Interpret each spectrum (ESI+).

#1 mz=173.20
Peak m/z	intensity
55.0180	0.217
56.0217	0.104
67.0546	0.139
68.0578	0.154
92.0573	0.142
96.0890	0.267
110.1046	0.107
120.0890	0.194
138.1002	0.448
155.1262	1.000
No confident formula. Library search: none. RT 8.8 min.

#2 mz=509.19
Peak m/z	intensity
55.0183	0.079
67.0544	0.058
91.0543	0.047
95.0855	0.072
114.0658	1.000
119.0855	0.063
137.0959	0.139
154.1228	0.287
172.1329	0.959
By mass alone: 172.1329 C9H18NO2+, 154.1228 C9H16NO+, 137.0959 C9H13O+, 119.0855 C9H11+, 95.0855 C7H11+, 67.0544 C5H7+, 55.0183 C3H3O+. No confident formula. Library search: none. RT 8.8 min.

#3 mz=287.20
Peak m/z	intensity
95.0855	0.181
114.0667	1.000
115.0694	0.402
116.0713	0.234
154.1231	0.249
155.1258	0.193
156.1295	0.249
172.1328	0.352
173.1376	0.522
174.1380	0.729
By mass alone: 95.0855 C7H11+. No confident formula. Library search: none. RT 8.8 min.

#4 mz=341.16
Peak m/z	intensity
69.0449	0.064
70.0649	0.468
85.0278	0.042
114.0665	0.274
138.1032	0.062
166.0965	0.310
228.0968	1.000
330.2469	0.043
By mass alone: 114.0665 C4H8N3O+, 70.0649 C4H8N+, 69.0449 C3H5N2+. No confident formula. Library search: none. RT 8.9 min.

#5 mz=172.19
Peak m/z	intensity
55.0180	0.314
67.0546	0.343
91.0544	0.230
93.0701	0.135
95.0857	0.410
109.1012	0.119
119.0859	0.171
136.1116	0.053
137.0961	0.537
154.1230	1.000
No confident formula. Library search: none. RT 8.9 min.

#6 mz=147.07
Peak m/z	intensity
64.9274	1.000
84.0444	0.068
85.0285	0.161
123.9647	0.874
No confident formula. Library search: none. RT 8.9 min.

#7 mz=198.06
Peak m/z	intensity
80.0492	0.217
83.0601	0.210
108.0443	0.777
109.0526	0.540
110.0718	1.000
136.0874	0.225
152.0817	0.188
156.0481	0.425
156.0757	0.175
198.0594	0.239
By mass alone: 108.0443 C6H6NO+, 80.0492 C5H6N+. No confident formula. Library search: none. RT 9.1 min.

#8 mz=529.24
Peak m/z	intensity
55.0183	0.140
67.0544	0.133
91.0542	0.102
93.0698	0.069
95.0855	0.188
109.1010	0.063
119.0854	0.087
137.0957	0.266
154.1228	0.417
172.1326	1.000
By mass alone: 154.1228 C9H16NO+, 119.0854 C9H11+, 109.1010 C8H13+, 95.0855 C7H11+, 93.0698 C7H9+, 91.0542 C7H7+, 67.0544 C5H7+, 55.0183 C3H3O+. No confident formula. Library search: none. RT 9.2 min.

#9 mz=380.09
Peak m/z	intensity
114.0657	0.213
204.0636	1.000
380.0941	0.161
No confident formula. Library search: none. RT 9.2 min.

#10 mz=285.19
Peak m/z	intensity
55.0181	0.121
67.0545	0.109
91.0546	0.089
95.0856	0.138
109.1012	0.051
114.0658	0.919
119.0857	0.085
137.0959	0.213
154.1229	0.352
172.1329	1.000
By mass alone: 172.1329 C9H18NO2+, 137.0959 C9H13O+, 109.1012 C8H13+, 95.0856 C7H11+, 67.0545 C5H7+, 55.0181 C3H3O+. No confident formula. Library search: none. RT 9.3 min.

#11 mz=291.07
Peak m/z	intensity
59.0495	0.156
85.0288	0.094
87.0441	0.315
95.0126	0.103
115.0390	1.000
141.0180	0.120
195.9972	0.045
By mass alone: 115.0390 C5H7O3+, 95.0126 C5H3O2+, 87.0441 C4H7O2+, 85.0288 C4H5O2+, 59.0495 C3H7O+. No confident formula. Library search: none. RT 9.3 min.

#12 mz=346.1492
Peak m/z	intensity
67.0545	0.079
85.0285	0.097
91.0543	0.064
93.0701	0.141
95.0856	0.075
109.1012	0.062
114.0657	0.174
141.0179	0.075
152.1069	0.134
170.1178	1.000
By mass alone: 170.1178 C9H16NO2+, 152.1069 C9H14NO+, 109.1012 C8H13+, 95.0856 C7H11+, 93.0701 C7H9+, 91.0543 C7H7+, 85.0285 C4H5O2+, 67.0545 C5H7+. No confident formula. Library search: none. RT 9.3 min.

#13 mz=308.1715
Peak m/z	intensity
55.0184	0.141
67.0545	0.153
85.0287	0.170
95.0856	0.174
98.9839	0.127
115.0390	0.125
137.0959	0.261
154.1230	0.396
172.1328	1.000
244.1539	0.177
By mass alone: 172.1328 C9H18NO2+, 154.1230 C9H16NO+, 137.0959 C9H13O+, 115.0390 C5H7O3+, 95.0856 C7H11+, 85.0287 C4H5O2+, 67.0545 C5H7+. No confident formula. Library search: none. RT 9.3 min.

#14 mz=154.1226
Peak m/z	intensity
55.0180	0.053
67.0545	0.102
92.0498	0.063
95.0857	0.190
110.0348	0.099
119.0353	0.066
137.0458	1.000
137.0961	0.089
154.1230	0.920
By mass alone: 137.0961 C9H13O+, 95.0857 C7H11+, 67.0545 C5H7+, 55.0180 C3H3O+. No confident formula. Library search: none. RT 9.4 min.

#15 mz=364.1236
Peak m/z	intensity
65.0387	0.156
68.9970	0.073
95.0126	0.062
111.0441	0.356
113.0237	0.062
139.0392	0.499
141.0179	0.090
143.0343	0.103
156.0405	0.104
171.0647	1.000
By mass alone: 143.0343 C6H7O4+, 139.0392 C7H7O3+, 113.0237 C5H5O3+, 111.0441 C6H7O2+, 95.0126 C5H3O2+, 65.0387 C5H5+. No confident formula. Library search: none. RT 9.6 min.

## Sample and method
Source: Homo sapiens
Acquired on: Q Exactive
Preparation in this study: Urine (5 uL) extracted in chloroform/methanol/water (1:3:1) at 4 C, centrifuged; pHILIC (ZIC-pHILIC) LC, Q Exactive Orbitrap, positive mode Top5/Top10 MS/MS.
Extract: chloroform/methanol/water (1:3:1)
Clinical group: resistant hypertension patients
Smoking: NonSmoker
Material: urine
Method: pHILIC, Q Exactive, positive mode MS/MS
Title: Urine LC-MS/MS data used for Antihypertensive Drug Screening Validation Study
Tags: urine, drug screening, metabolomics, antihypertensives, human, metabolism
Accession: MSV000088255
